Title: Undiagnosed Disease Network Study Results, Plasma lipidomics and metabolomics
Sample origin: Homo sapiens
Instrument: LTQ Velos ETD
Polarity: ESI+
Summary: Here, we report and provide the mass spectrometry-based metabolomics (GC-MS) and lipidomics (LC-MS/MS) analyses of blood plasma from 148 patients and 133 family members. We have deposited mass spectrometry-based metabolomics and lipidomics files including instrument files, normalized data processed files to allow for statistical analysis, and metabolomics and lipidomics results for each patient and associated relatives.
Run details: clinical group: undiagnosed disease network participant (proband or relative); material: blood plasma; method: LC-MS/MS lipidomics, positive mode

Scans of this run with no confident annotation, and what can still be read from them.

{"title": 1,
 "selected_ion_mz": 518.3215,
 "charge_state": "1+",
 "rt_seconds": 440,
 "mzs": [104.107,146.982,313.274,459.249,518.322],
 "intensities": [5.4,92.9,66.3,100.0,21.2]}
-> Tentatively the lipid LPC 16:0 (C24H50NO7P, [M+Na]+). Confidence 0.64.
Assigned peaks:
104.107 = C5H14NO+
146.982 = C2H5NaO4P+
313.274 = C19H37O3+
459.249 = C21H41NaO7P+ loss of C3H9N
518.322 = C24H50NNaO7P+ (precursor)

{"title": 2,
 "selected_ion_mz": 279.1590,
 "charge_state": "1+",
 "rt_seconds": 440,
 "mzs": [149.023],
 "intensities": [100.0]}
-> Tentatively Dibutyl phthalate, CCCCOC(=O)c1ccccc1C(=O)OCCCC or a related isomer (C16H22O4, [M+H]+). Likely class: Benzene and substituted derivatives. Confidence 0.52.
Structure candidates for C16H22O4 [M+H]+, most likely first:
Dibutyl phthalate, CCCCOC(=O)c1ccccc1C(=O)OCCCC 0.52
Diisobutyl phthalate, CC(C)COC(=O)c1ccccc1C(=O)OCC(C)C 0.07
MEHP, CCCCC(CC)COC(=O)c1ccccc1C(=O)O 0.05
not listed 0.36
Assigned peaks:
149.023 = C8H5O3+ loss of C8H18O

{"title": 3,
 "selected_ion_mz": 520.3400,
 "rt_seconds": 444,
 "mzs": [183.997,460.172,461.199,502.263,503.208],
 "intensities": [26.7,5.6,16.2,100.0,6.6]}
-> Composition C26H51NO7P+; not identified further. A better scan would help confirm this. Much of the strong signal is not assigned to this ion.

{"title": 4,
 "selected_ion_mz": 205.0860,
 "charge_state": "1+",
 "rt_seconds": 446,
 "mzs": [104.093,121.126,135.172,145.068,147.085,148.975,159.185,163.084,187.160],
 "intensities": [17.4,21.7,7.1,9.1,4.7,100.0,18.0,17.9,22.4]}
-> Ion formula probably C12H13O3+. A better scan would help confirm this. Much of the strong signal is not assigned to this ion.

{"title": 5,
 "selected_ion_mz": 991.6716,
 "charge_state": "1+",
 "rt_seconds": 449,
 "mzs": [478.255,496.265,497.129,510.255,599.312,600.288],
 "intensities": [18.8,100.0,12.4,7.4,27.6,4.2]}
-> Composition C48H101N2O14P2+; not identified further. A better scan would help confirm this.

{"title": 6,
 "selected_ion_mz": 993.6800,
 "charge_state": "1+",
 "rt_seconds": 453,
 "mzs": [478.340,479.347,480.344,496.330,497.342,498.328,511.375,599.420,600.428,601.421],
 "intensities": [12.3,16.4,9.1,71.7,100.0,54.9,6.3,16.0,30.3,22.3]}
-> Ion formula probably C48H101N2O14P2+. What was isolated is the M+2 isotope of that ion. Confidence 0.54.

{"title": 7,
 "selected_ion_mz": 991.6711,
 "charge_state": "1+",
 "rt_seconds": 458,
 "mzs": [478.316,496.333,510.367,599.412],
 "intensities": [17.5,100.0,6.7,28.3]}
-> Composition C48H101N2O14P2+; not identified further. A better scan would help confirm this. Confidence 0.96.
Assigned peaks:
478.316 = C27H44NO6+
599.412 = C28H59N2O11+

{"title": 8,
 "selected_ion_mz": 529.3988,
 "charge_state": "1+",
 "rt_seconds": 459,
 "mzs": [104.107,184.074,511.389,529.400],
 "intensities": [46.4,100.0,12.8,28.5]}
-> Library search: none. Ranked ion formulas (unconfirmed): C25H58N2O7P+, score 0.36. Mass differences fit H2O to 511.389. Low-mass fragments fit 104.107 C5H14NO+.

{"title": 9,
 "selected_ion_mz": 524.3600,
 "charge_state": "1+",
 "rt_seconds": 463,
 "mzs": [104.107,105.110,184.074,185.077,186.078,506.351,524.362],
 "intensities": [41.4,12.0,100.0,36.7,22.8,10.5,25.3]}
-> Ion formula probably C26H53NO7P+. What was isolated is the M+2 isotope of that ion. Confidence 0.77.

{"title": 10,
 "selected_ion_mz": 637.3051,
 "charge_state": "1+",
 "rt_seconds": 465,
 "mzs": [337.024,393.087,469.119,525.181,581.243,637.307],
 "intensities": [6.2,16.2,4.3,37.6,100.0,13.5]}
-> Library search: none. Ranked ion formulas (unconfirmed): C29H49O15+, score 0.70. The first would be C29H48O15 as [M+H]+. Under C29H49O15+: fragment formulas: 581.243 C25H41O15+, 525.181 C21H33O15+, 469.119 C17H25O15+, 393.087 C11H21O15+, 337.024 C7H13O15+. Mass differences fit C4H8 to 581.243.

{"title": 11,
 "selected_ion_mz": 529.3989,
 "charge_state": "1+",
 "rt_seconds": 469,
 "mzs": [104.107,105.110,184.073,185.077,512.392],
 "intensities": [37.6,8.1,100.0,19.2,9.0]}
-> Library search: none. Ranked ion formulas (unconfirmed): C25H58N2O7P+, score 0.27. Low-mass fragments fit 104.107 C5H14NO+.

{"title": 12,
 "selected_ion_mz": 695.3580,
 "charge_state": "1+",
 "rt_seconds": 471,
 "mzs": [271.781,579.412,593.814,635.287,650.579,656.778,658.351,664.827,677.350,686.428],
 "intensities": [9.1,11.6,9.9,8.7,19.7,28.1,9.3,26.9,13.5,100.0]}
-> Ion formula probably C35H57N2O8P2+. Another ion of the same compound would help confirm this. Much of the strong signal is not assigned to this ion.

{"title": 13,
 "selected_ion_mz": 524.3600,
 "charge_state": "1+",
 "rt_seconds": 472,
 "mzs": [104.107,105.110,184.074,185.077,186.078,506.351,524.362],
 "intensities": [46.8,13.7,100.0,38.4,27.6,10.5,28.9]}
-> Ion formula probably C26H53NO7P+. What was isolated is the M+2 isotope of that ion. Confidence 0.70.

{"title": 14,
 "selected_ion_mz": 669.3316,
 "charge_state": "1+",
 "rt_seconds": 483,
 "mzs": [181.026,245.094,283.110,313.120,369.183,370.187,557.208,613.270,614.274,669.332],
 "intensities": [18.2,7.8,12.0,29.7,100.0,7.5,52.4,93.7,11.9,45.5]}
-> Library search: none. Ranked ion formulas (unconfirmed): C41H46N2NaO5+, score 0.10. Mass differences fit C4H8 to 613.270.

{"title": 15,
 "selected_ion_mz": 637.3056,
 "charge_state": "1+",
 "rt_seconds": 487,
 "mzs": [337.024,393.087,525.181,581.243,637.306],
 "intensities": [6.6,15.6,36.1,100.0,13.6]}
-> Ion formula probably C33H51O8P2+. Another ion of the same compound would help confirm this. Confidence 0.70.
Assigned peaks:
337.024 = C11H15O8P2+
393.087 = C15H23O8P2+
525.181 = C25H35O8P2+ loss of C8H16
581.243 = C29H43O8P2+ loss of C4H8
637.306 = C33H51O8P2+ (precursor)
